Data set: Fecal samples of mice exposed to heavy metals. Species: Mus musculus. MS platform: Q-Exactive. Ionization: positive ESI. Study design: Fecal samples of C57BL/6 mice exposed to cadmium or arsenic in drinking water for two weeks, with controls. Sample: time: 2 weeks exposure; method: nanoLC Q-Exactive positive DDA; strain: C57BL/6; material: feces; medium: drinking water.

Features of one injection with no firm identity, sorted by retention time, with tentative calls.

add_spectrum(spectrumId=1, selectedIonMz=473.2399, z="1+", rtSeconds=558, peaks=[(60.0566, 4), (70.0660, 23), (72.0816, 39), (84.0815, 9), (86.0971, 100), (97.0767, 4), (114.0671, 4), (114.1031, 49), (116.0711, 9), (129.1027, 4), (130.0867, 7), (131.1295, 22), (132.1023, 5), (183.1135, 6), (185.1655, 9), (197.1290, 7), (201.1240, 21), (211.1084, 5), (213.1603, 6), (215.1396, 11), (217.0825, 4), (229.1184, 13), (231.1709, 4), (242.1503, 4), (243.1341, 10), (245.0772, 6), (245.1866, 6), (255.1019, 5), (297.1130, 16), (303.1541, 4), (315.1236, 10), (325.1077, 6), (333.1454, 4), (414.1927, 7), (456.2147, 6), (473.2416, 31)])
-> Likely formula C24H32N4O6 ([M+H]+, ion C24H33N4O6+). This scan alone may not settle the call.
Peaks: 473.2416 = precursor | 456.2147 = C24H30N3O6+ | 414.1927 = C23H28NO6+ | 325.1077 = C19H17O5+ | 315.1236 = C18H19O5+ | 297.1130 = C18H17O4+ | 255.1019 = C16H15O3+ | 245.1866 = C12H25N2O3+ | 245.0772 = C9H13N2O6+ | 243.1341 = C11H19N2O4+ | 242.1503 = C11H20N3O3+ | 231.1709 = C11H23N2O3+ | 229.1184 = C10H17N2O4+ | 215.1396 = C10H19N2O3+ | 213.1603 = C11H21N2O2+ | 211.1084 = C10H15N2O3+ | 201.1240 = C9H17N2O3+ | 197.1290 = C10H17N2O2+ | 185.1655 = C10H21N2O+ | 183.1135 = C9H15N2O2+ | 132.1023 = C6H14NO2+ | 131.1295 = C5H15N4+ | 130.0867 = C6H12NO2+ | 116.0711 = C5H10NO2+ | 114.1031 = C5H12N3+ | 114.0671 = C4H8N3O+ | 97.0767 = C5H9N2+ | 86.0971 = C5H12N+ | 84.0815 = C5H10N+ | 72.0816 = C4H10N+ | 70.0660 = C4H8N+

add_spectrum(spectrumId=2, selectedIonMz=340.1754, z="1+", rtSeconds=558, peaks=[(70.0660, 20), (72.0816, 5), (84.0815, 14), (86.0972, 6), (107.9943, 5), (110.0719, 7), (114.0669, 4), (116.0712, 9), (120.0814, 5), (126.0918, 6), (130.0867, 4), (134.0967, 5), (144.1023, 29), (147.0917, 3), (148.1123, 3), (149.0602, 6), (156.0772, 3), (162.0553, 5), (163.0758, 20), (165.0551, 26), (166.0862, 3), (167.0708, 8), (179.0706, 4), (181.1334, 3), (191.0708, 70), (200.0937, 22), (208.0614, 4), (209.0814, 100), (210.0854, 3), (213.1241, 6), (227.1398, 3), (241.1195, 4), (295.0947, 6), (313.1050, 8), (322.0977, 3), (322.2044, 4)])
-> Likely formula C17H25NO6 ([M+H]+, ion C17H26NO6+).
Peaks: 209.0814 = C11H13O4+ | 200.0937 = C9H14NO4+ | 191.0708 = C11H11O3+ | 179.0706 = C10H11O3+ | 167.0708 = C9H11O3+ | 165.0551 = C9H9O3+ | 163.0758 = C10H11O2+ | 162.0553 = C9H8NO2+ | 149.0602 = C9H9O2+ | 144.1023 = C7H14NO2+ | 134.0967 = C9H12N+ | 126.0918 = C7H12NO+ | 120.0814 = C8H10N+ | 116.0712 = C5H10NO2+ | 86.0972 = C5H12N+ | 84.0815 = C5H10N+ | 72.0816 = C4H10N+ | 70.0660 = C4H8N+

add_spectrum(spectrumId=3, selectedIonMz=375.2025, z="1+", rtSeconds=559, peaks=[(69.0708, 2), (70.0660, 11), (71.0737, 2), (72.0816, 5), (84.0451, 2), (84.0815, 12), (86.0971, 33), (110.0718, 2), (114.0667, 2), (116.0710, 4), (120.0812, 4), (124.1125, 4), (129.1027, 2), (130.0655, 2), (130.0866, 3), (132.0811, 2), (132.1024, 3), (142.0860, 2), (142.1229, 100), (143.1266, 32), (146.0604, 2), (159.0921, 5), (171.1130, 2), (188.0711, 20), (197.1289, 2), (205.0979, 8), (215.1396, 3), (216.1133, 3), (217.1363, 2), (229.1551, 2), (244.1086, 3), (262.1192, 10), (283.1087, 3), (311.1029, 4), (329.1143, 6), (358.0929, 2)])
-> Best ion formula, uncertain: C19H27N4O4+. Another ion of the same compound would help confirm this.
Peaks: 262.1192 = C13H16N3O3+ | 205.0979 = C11H13N2O2+ | 188.0711 = C11H10NO2+ | 159.0921 = C10H11N2+ | 142.1229 = C8H16NO+ | 120.0812 = C8H10N+ | 116.0710 = C5H10NO2+ | 86.0971 = C5H12N+ | 84.0815 = C5H10N+ | 72.0816 = C4H10N+ | 70.0660 = C4H8N+

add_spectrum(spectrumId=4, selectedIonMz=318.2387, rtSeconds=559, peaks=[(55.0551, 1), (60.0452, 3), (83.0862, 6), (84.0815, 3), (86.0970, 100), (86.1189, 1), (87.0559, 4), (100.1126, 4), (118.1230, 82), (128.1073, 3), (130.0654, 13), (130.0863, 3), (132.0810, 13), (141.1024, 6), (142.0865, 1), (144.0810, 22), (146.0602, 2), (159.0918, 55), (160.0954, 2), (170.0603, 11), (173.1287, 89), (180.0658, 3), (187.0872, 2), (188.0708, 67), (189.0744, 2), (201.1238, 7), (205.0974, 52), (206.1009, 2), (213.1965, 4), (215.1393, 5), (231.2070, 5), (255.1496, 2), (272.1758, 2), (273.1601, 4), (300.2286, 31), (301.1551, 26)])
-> Likely formula C15H31N3O4 ([M+H]+, ion C15H32N3O4+).
Peaks: 300.2286 = C15H30N3O3+ | 231.2070 = C12H27N2O2+ | 215.1393 = C10H19N2O3+ | 213.1965 = C12H25N2O+ | 201.1238 = C9H17N2O3+ | 173.1287 = C8H17N2O2+ | 159.0918 = C10H11N2+ | 144.0810 = C10H10N+ | 141.1024 = C7H13N2O+ | 132.0810 = C9H10N+ | 130.0654 = C9H8N+ | 118.1230 = C6H16NO+ | 86.0970 = C5H12N+ | 83.0862 = C6H11+

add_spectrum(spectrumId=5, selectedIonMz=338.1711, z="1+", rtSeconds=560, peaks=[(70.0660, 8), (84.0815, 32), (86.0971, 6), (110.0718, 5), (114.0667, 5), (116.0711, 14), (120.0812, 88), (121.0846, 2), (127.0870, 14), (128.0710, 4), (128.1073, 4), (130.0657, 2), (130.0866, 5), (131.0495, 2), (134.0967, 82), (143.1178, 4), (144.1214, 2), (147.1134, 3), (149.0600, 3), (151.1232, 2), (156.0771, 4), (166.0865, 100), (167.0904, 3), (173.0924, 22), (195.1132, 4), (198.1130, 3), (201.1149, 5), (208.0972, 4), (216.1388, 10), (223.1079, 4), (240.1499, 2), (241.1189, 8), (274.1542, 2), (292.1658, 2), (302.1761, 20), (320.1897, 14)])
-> Likely formula C16H23N3O5 ([M+H]+, ion C16H24N3O5+).
Peaks: 241.1189 = C11H17N2O4+ | 216.1388 = C14H18NO+ | 208.0972 = C11H14NO3+ | 195.1132 = C10H15N2O2+ | 173.0924 = C7H13N2O3+ | 166.0865 = C9H12NO2+ | 156.0771 = C6H10N3O2+ | 134.0967 = C9H12N+ | 130.0866 = C6H12NO2+ | 128.0710 = C6H10NO2+ | 127.0870 = C6H11N2O+ | 120.0812 = C8H10N+ | 116.0711 = C5H10NO2+ | 114.0667 = C4H8N3O+ | 110.0718 = C5H8N3+ | 86.0971 = C5H12N+ | 84.0815 = C5H10N+ | 70.0660 = C4H8N+

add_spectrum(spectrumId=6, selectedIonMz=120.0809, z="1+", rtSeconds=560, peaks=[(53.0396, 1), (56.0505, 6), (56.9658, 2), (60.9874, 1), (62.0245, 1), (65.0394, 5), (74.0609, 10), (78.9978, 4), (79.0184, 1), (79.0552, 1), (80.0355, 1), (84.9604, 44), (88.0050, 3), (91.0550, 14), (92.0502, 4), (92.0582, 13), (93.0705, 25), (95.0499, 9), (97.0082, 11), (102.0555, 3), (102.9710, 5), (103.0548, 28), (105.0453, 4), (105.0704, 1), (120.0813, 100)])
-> The ion is C8H10N+. Possibly formed in the source.

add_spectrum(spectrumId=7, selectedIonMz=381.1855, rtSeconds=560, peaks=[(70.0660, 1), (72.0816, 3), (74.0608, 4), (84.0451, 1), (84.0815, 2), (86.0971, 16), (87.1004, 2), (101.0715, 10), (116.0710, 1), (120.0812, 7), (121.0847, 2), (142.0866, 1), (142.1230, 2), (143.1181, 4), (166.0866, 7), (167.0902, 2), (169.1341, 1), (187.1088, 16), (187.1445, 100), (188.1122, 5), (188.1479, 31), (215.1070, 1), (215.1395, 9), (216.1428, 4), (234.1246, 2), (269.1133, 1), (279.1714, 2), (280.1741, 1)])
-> Best ion formula, uncertain: C18H26N3O6+. The selected precursor is its M+1 isotope peak.

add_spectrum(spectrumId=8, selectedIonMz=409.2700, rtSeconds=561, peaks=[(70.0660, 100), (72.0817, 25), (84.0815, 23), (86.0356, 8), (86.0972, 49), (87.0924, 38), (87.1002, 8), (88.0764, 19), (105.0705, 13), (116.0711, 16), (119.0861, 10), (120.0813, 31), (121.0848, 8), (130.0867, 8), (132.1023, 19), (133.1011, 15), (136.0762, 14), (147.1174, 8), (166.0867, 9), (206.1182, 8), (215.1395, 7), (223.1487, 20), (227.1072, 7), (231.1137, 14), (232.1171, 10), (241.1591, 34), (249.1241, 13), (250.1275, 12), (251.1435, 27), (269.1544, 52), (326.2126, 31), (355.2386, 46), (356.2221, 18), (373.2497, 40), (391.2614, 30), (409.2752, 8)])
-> Likely formula C22H36N2O5 ([M+H]+, ion C22H37N2O5+). This scan alone may not settle the call.
Peaks: 409.2752 = precursor | 391.2614 = C22H35N2O4+ | 373.2497 = C22H33N2O3+ | 356.2221 = C22H30NO3+ | 355.2386 = C22H31N2O2+ | 326.2126 = C21H28NO2+ | 249.1241 = C13H17N2O3+ | 223.1487 = C17H19+ | 215.1395 = C10H19N2O3+ | 206.1182 = C12H16NO2+ | 166.0867 = C9H12NO2+ | 147.1174 = C11H15+ | 136.0762 = C8H10NO+ | 133.1011 = C10H13+ | 132.1023 = C6H14NO2+ | 130.0867 = C6H12NO2+ | 120.0813 = C8H10N+ | 119.0861 = C9H11+ | 116.0711 = C5H10NO2+ | 105.0705 = C8H9+ | 88.0764 = C4H10NO+ | 87.0924 = C4H11N2+ | 86.0972 = C5H12N+ | 84.0815 = C5H10N+ | 72.0817 = C4H10N+ | 70.0660 = C4H8N+

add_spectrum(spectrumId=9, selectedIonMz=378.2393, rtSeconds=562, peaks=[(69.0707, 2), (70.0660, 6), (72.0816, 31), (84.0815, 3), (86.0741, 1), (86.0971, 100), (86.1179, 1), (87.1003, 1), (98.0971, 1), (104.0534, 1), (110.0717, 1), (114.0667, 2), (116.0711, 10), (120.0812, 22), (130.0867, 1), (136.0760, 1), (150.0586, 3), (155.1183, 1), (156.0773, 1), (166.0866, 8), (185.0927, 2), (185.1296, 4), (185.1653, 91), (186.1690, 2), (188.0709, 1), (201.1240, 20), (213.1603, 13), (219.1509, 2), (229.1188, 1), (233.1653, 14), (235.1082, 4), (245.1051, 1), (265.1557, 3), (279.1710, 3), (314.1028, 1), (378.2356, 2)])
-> Tentatively Val-Ile-Phe, CCC(C)C(NC(=O)C(N)C(C)C)C(=O)NC(Cc1ccccc1)C(=O)O or a related isomer (C20H31N3O4, [M+H]+). Class: Polypeptides.
Peaks: 233.1653 = C14H21N2O+ | 213.1603 = C11H21N2O2+ | 201.1240 = C9H17N2O3+ | 185.1653 = C10H21N2O+ | 185.1296 = C9H17N2O2+ | 166.0866 = C9H12NO2+ | 120.0812 = C8H10N+ | 116.0711 = C5H10NO2+ | 86.0971 = C5H12N+ | 72.0816 = C4H10N+ | 70.0660 = C4H8N+
Structure candidates for C20H31N3O4 [M+H]+, most likely first: Val-Leu-Phe, CC(C)CC(NC(=O)C(N)C(C)C)C(=O)NC(Cc1ccccc1)C(=O)O 0.19 | Val-Ile-Phe, CCC(C)C(NC(=O)C(N)C(C)C)C(=O)NC(Cc1ccccc1)C(=O)O 0.08 | other 0.73

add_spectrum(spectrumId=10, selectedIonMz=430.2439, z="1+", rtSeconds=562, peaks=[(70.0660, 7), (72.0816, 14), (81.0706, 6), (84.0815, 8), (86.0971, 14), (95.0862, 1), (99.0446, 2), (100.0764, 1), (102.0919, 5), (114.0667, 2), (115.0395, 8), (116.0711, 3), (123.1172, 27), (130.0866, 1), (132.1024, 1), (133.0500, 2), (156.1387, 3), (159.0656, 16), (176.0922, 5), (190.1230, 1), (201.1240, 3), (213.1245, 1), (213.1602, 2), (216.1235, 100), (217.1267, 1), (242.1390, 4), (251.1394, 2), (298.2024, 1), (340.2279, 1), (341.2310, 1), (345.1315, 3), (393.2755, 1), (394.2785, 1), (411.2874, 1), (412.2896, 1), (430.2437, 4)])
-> Likely COC(=O)CCC(=O)OCCN1C(C)(C)CC(OC(=O)CCC(=O)OC)CC1(C)C (C21H35NO8, [M+H]+).
Peaks: 430.2437 = precursor | 242.1390 = C12H20NO4+ | 216.1235 = C10H18NO4+ | 176.0922 = C7H14NO4+ | 159.0656 = C7H11O4+ (piece *CCOC(=O)CCC(=O)OC) | 123.1172 = C9H15+ | 115.0395 = C5H7O3+ (piece *C(=O)CCC(=O)OC) | 102.0919 = C5H12NO+ | 86.0971 = C5H12N+ | 84.0815 = C5H10N+ tetrahydropyridinium (piperidine type) | 81.0706 = C6H9+ | 72.0816 = C4H10N+ | 70.0660 = C4H8N+
Structure candidates for C21H35NO8 [M+H]+, most likely first: COC(=O)CCC(=O)OCCN1C(C)(C)CC(OC(=O)CCC(=O)OC)CC1(C)C 0.75 | other 0.25

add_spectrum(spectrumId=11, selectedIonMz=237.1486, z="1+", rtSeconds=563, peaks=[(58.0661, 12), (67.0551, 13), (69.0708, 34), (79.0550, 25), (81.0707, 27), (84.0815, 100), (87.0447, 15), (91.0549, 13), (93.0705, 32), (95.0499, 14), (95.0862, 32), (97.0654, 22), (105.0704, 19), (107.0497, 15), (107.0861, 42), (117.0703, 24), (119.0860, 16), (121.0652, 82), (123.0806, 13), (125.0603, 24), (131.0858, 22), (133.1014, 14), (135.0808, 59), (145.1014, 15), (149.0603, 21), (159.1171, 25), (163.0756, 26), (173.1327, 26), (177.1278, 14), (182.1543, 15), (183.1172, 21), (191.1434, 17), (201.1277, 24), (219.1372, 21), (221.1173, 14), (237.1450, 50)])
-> Mass differences fit 2 H2O to 201.1277, CH2O2 to 191.1434, 3 H2O to 183.1172, CH2O2 + H2O to 173.1327. Small ions: 173.1327 C13H17+, 159.1171 C12H15+, 145.1014 C11H13+, 133.1014 C10H13+, 131.0858 C10H11+, 125.0603 C7H9O2+, 119.0860 C9H11+, 117.0703 C9H9+, 107.0861 C8H11+, 107.0497 C7H7O+, 105.0704 C8H9+, 97.0654 C6H9O+, 95.0862 C7H11+, 95.0499 C6H7O+, 93.0705 C7H9+, 91.0549 C7H7+, 87.0447 C4H7O2+, 84.0815 C5H10N+, 81.0707 C6H9+, 79.0550 C6H7+, 69.0708 C5H9+, 67.0551 C5H7+, 58.0661 C3H8N+. Often a marker: 84.0815 (lysine or pipecolate immonium); isomers are possible. Formula: undetermined. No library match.

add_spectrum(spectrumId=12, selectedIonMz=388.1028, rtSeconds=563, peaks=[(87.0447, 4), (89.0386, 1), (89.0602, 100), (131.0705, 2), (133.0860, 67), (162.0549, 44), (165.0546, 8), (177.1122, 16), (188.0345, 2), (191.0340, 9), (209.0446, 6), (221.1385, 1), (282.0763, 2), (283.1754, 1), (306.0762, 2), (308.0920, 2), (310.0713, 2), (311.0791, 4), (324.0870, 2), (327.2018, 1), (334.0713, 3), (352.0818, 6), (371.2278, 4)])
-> Best ion formula, uncertain: C19H18NO8+.
Peaks: 352.0818 = C19H14NO6+ | 209.0446 = C10H9O5+ | 191.0340 = C10H7O4+ | 165.0546 = C9H9O3+ | 162.0549 = C9H8NO2+ | 89.0602 = C4H9O2+

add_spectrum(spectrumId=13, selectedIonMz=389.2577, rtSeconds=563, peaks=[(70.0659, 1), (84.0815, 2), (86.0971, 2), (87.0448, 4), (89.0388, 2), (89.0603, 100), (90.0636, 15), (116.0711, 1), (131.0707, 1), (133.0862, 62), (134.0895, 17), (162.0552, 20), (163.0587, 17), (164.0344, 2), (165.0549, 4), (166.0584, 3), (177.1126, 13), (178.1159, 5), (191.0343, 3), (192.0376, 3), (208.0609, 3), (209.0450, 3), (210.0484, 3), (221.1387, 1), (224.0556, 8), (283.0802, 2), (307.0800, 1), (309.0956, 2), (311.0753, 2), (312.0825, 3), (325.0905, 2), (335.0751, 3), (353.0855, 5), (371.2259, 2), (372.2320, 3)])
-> Likely Octaethylene glycol, OCCOCCOCCOCCOCCOCCOCCOCCO (C16H34O9, [M+NH4]+). Class: Organooxygen compounds. The selected precursor is its M+1 isotope peak.

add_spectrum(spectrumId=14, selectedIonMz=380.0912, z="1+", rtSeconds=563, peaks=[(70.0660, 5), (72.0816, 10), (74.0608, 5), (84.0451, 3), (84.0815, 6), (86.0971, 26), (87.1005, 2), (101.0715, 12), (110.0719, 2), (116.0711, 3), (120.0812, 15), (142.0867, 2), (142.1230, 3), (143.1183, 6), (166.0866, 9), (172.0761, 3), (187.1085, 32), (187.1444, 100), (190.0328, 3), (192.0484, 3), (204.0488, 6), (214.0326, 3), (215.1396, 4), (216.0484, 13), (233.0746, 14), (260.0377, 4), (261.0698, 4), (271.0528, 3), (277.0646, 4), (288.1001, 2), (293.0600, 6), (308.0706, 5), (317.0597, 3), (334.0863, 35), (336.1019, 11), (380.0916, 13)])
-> Mass differences fit CO2 to 336.1019, CH2O2 to 334.0863. Small ions: 120.0812 C8H10N+, 101.0715 C4H9N2O+, 86.0971 C5H12N+, 84.0815 C5H10N+, 74.0608 C3H8NO+, 72.0816 C4H10N+. Often a marker: 86.0971 (leucine or isoleucine immonium); isomers are possible. Formula: undetermined. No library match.

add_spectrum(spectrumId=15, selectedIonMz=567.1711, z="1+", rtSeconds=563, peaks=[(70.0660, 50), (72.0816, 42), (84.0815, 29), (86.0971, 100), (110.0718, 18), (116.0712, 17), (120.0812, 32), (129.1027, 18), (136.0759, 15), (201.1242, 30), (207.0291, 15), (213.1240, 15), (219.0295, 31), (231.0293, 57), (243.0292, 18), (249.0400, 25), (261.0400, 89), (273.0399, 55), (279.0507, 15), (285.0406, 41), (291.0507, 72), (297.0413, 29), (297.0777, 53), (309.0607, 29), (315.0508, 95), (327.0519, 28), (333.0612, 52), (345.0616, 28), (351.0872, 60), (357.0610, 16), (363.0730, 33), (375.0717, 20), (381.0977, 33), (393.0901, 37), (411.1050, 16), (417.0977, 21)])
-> Small ions: 120.0812 C8H10N+, 116.0712 C5H10NO2+, 110.0718 C5H8N3+, 86.0971 C5H12N+, 84.0815 C5H10N+, 72.0816 C4H10N+, 70.0660 C4H8N+. Often a marker: 120.0812 (phenylalanine immonium), 110.0718 (histidine immonium), 86.0971 (leucine or isoleucine immonium); isomers are possible. Formula: undetermined. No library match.

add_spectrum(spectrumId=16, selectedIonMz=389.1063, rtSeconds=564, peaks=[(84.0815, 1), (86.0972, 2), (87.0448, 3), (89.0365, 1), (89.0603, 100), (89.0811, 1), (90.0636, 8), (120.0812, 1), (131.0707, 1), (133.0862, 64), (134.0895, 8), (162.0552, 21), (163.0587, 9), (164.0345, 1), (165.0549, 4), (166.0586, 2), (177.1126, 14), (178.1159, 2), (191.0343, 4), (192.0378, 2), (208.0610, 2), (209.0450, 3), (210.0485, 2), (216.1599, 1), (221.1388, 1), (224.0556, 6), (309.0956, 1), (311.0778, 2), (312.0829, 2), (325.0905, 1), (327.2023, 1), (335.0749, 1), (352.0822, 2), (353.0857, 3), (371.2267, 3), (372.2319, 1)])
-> Likely formula C19H17NO8 ([M+H]+, ion C19H18NO8+). The selected precursor is its M+1 isotope peak.
